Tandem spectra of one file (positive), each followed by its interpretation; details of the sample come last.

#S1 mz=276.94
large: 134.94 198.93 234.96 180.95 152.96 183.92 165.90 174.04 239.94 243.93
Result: Likely inorganic or metal-containing ion. Estimated probability 0.65. RT 90 s.

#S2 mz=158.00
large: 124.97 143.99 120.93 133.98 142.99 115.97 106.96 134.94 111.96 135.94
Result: Likely inorganic or metal-containing ion. Estimated probability 0.65. RT 92 s.

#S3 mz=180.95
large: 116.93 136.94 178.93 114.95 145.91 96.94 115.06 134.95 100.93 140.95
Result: Likely inorganic or metal-containing ion. Estimated probability 0.65. RT 101 s.

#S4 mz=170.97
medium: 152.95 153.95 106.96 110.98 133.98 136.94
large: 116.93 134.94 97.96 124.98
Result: Likely inorganic or metal-containing ion. Estimated probability 0.80. RT 107 s.

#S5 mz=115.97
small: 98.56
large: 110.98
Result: Likely inorganic or metal-containing ion. A better scan would help confirm this. Estimated probability 0.75. RT 117 s.

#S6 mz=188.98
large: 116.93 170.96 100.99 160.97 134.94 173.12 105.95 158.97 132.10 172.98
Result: Likely inorganic or metal-containing ion. Estimated probability 0.65. RT 118 s.

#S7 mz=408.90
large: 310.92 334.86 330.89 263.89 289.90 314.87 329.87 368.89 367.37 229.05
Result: Likely inorganic or metal-containing ion. Estimated probability 0.65. RT 119 s.

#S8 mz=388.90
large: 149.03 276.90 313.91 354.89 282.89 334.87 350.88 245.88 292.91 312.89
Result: Likely inorganic or metal-containing ion. Estimated probability 0.65. RT 123 s.

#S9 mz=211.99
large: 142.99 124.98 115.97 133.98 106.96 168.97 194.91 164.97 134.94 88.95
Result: Likely inorganic or metal-containing ion. Estimated probability 0.65. RT 126 s.

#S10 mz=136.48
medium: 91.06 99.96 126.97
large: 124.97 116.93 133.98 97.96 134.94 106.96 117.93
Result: Likely inorganic or metal-containing ion. A better scan would help confirm this. Estimated probability 0.78. RT 129 s.

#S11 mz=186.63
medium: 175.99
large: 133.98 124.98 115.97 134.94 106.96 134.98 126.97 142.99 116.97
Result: Likely inorganic or metal-containing ion. Estimated probability 0.65. RT 133 s.

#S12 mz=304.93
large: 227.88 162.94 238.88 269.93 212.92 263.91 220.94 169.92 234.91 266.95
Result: Likely inorganic or metal-containing ion. Estimated probability 0.65. RT 134 s.

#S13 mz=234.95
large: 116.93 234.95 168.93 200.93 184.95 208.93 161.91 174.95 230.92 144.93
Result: Likely inorganic or metal-containing ion. Estimated probability 0.65. RT 137 s.

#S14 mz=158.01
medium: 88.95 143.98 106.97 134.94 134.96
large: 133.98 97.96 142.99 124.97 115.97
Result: Likely inorganic or metal-containing ion. Estimated probability 0.65. RT 140 s.

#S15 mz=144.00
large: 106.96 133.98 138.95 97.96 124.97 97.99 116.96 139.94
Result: Likely inorganic or metal-containing ion. Estimated probability 0.65. RT 162 s.

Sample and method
Sample origin: Homo sapiens
Instrument: maXis
Run details: clinical group: cystic fibrosis; method: Bruker maXis qTOF, positive mode, LC-MS/MS; material: sputum; extract: ethyl acetate then methanol
Dataset: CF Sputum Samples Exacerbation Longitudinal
Keywords: cystic fibrosis, sputum
MassIVE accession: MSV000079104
